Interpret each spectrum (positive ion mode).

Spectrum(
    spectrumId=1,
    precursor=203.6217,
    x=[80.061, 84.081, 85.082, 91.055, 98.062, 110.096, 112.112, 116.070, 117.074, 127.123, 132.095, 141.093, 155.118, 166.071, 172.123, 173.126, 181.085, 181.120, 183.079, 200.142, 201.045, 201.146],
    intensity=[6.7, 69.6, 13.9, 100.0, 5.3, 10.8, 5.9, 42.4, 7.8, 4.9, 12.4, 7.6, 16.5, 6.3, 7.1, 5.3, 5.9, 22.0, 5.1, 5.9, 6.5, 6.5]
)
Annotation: Formula: undetermined. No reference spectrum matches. Elutes at 2.4 min.

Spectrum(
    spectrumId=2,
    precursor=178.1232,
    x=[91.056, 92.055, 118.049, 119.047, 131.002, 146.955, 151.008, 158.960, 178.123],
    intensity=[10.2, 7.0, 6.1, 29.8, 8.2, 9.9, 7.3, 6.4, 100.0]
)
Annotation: Tentative composition C11H16NO+. Elutes at 1.8 min.

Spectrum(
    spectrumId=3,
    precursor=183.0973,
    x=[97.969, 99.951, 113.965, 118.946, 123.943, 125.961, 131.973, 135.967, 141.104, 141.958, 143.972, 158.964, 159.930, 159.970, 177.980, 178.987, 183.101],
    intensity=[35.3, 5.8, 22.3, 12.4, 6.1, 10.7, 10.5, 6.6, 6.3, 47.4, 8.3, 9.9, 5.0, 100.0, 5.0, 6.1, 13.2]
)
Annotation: Reads as inorganic or metal-containing ion. (p = 0.80). Elutes at 1.2 min.

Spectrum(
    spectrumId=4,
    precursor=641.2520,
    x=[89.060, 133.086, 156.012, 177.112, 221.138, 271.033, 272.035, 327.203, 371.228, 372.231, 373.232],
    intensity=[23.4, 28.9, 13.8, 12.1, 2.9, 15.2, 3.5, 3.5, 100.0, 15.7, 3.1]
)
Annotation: Low-mass fragments fit 89.060 C4H9O2+. Possible markers: 89.060 (polyethylene glycol unit). Formula: undetermined. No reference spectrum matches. Elutes at 2.4 min.

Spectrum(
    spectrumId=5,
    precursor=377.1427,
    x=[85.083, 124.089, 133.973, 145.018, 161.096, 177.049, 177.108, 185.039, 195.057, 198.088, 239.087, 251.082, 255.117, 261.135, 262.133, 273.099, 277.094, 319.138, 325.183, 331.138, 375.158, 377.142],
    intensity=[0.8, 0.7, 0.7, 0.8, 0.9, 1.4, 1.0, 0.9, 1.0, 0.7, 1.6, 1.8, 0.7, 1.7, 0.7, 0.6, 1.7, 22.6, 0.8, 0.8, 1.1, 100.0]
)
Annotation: Tentative composition C14H26NaO10+. This scan alone may not settle the call. (p = 0.82). Elutes at 2.3 min.

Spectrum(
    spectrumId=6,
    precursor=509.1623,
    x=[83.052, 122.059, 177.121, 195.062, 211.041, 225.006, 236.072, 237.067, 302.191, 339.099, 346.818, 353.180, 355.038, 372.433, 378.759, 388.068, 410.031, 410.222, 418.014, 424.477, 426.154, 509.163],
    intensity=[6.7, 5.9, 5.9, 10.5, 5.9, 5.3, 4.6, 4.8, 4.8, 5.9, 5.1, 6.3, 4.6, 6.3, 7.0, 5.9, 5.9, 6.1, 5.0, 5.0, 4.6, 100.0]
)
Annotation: Tentative composition C22H30NaO12+. This scan alone may not settle the call. Elutes at 2.2 min.

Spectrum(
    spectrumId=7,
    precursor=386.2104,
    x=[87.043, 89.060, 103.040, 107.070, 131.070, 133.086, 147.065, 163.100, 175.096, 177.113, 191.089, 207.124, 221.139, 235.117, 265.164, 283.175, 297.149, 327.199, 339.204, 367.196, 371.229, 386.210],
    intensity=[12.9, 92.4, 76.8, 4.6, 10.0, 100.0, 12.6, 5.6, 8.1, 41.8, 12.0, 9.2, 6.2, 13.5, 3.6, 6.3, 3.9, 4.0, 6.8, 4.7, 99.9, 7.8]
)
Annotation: Likely magnesium adduct ion: MgC13H34N2O9+. (p = 0.74). Elutes at 2.5 min.

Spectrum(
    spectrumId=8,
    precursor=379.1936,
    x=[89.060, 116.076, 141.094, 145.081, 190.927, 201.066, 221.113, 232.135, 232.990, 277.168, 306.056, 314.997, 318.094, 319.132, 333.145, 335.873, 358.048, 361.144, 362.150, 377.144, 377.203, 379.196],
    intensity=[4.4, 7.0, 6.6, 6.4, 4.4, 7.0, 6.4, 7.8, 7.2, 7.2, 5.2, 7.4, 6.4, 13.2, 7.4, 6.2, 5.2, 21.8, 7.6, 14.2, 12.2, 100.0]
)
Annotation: Tentative composition C16H28N4NaO5+. This ion alone may not settle the call. Elutes at 2.2 min.

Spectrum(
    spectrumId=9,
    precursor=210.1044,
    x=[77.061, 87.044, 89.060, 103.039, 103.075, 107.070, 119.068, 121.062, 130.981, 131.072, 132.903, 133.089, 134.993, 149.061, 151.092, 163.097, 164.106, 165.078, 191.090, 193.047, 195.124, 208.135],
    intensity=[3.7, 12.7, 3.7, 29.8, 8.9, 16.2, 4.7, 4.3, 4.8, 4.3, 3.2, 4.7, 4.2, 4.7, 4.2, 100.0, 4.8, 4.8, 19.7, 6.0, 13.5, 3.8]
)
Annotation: Formula: undetermined. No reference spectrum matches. Elutes at 0.8 min.

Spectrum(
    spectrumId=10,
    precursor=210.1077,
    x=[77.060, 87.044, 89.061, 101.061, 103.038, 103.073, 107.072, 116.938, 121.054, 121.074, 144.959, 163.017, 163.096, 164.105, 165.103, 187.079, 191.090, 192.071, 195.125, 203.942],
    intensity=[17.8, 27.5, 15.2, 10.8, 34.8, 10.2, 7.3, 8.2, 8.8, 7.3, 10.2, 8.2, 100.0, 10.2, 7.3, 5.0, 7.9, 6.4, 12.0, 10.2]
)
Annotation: Low-mass fragments fit 103.038 C4H7O3+, 87.044 C4H7O2+, 77.060 C3H9O2+. Formula: undetermined. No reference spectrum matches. Elutes at 0.7 min.

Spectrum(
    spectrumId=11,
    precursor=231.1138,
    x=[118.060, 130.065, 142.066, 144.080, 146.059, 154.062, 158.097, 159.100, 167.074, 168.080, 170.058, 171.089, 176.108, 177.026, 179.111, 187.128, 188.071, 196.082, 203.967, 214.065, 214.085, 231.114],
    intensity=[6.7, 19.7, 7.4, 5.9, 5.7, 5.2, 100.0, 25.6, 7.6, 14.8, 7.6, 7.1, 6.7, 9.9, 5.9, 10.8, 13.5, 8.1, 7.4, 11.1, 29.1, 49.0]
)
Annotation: Ion formula C13H15N2O2+; adduct and structure open. This scan alone may not settle the call. Elutes at 2.1 min.

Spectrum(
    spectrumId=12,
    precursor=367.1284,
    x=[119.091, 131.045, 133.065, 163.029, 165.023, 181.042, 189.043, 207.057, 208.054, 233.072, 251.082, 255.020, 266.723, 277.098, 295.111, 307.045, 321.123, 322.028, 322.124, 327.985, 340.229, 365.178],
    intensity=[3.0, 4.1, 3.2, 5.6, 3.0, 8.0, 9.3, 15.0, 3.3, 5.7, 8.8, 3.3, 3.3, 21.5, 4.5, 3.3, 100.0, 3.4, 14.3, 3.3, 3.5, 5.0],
    ann=["", "C4H7N2O3+", "", "", "", "", "", "", "", "", "C15H11N2O2+", "", "", "C17H13N2O2+ loss of C3H6O3", "", "", "C19H17N2O3+ loss of CH2O2", "", "", "", "", ""]
)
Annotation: C20H19N2O5+; most likely C20H18N2O5 as [M+H]+. No structure assigned. This scan alone may not settle the call. (p = 0.72). Elutes at 2.0 min.

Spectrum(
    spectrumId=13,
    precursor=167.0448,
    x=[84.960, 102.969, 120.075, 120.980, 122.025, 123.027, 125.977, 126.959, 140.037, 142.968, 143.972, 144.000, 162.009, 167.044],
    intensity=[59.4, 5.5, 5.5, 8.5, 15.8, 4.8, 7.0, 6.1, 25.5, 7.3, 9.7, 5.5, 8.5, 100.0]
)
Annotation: Tentative composition C7H7N2O3+. This scan alone may not settle the call. Elutes at 0.9 min.

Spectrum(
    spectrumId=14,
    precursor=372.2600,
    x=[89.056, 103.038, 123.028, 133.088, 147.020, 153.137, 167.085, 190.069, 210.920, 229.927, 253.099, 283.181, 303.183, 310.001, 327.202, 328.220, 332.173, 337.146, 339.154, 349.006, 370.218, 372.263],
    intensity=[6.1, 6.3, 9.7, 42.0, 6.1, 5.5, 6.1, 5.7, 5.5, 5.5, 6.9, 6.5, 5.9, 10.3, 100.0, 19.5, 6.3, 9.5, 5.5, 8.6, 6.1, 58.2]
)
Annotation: Mass differences fit C2H7N to 327.202. Low-mass fragments fit 103.038 C4H7O3+. Formula: undetermined. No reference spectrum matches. Elutes at 2.3 min.

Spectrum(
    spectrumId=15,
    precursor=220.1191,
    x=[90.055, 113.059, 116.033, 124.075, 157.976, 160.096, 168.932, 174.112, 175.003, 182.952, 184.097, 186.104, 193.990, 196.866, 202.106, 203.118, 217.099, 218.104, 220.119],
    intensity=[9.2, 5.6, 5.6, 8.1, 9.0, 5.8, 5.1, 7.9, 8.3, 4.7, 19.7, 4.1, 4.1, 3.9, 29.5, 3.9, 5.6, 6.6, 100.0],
    ann=["C3H8NO2+", "C6H9O2+", "C4H6NO3+", "C7H10NO+ loss of C2H8O4", "", "C7H14NO3+ loss of C2H4O2", "", "C8H16NO3+ loss of CH2O2", "", "", "C9H14NO3+ loss of 2 H2O", "", "", "", "C9H16NO4+ loss of H2O", "", "", "", "C9H18NO5+ precursor"]
)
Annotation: C9H18NO5+; most likely C9H17NO5 as [M+H]+. No structure assigned. (p = 0.87). Elutes at 0.7 min.
Ranked candidates for C9H17NO5 [M+H]+: pantothenic acid, CC(C)(CO)C(O)C(=O)NCCC(=O)O: 0.43; 2-[(2,4-dihydroxy-3,3-dimethylbutanoyl)amino]propanoic acid, CC(NC(=O)C(O)C(C)(C)CO)C(=O)O: 0.04; other: 0.53

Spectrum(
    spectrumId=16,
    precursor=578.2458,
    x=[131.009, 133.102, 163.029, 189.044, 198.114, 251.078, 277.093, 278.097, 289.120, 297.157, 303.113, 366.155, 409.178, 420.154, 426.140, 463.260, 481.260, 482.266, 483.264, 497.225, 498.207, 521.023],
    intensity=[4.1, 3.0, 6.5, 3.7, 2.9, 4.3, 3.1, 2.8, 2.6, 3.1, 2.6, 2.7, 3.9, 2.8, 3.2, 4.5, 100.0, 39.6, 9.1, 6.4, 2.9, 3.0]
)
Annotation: Tentative composition C26H36N5O10+. This ion alone may not settle the call. Much of the strong signal is not assigned to this ion. Elutes at 2.5 min.

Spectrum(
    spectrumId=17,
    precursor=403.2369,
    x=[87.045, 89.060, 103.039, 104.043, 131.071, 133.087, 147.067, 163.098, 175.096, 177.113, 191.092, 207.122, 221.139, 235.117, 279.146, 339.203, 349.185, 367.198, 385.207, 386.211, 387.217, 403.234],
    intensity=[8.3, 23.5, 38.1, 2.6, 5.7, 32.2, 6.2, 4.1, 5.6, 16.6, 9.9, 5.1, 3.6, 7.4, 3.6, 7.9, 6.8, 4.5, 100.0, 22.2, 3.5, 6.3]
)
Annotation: Likely magnesium adduct ion: MgC14H36N4O6Na+. (p = 0.73). Elutes at 2.4 min.

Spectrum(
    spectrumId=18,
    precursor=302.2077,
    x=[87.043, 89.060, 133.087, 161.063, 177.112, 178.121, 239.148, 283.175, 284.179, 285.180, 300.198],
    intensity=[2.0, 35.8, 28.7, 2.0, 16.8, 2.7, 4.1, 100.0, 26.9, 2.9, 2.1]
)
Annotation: Likely magnesium adduct ion: MgC16H31O2Na+. (p = 0.53). Elutes at 2.0 min.

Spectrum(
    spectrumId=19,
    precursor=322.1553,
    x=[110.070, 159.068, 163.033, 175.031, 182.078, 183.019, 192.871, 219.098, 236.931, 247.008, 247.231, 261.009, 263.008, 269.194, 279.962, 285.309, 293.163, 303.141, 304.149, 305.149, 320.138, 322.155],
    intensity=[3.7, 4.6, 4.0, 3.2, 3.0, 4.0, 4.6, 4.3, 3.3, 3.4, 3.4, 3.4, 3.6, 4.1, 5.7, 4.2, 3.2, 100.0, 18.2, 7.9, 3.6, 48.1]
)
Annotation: Tentative composition C19H20N3O2+. This scan alone may not settle the call. Elutes at 1.8 min.

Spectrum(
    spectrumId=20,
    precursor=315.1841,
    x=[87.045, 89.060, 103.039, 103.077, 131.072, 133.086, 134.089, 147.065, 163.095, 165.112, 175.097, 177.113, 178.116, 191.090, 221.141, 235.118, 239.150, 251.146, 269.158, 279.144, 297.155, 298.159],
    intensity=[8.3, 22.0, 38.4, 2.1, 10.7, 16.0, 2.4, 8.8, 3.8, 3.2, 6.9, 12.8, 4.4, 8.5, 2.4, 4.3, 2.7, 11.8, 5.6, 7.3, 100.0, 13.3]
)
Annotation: Likely magnesium adduct ion: MgC15H31O3S+. (p = 0.50). Elutes at 2.1 min.

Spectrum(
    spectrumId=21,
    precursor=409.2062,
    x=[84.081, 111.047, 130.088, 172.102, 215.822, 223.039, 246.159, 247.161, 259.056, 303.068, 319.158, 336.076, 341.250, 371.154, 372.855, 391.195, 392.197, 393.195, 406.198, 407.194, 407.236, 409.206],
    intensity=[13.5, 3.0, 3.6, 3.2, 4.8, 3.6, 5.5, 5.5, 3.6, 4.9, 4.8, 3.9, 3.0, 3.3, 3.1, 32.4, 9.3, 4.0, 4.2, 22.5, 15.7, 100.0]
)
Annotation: Mass differences fit H2O to 391.195. Low-mass fragments fit 84.081 C5H10N+. Possible markers: 84.081 (lysine or pipecolate immonium). Formula: undetermined. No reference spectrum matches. Elutes at 2.3 min.

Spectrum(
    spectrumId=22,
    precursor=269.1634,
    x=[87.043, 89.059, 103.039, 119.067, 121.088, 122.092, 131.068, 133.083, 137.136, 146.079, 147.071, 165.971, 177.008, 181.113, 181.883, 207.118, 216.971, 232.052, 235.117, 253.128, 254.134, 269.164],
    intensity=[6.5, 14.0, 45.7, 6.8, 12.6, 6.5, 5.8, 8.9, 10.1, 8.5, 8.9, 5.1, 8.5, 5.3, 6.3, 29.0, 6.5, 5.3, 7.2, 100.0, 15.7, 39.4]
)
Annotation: Low-mass fragments fit 89.059 C4H9O2+. Formula: undetermined. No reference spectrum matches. Elutes at 1.6 min.

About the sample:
Organism or sample type: Homo sapiens
Mass spectrometer: maXis
Preparation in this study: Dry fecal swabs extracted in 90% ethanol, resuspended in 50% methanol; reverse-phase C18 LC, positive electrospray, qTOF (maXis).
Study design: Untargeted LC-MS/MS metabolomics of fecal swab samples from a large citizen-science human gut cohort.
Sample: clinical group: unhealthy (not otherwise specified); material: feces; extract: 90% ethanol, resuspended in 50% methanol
Project: AmericanGut3K dataset
MassIVE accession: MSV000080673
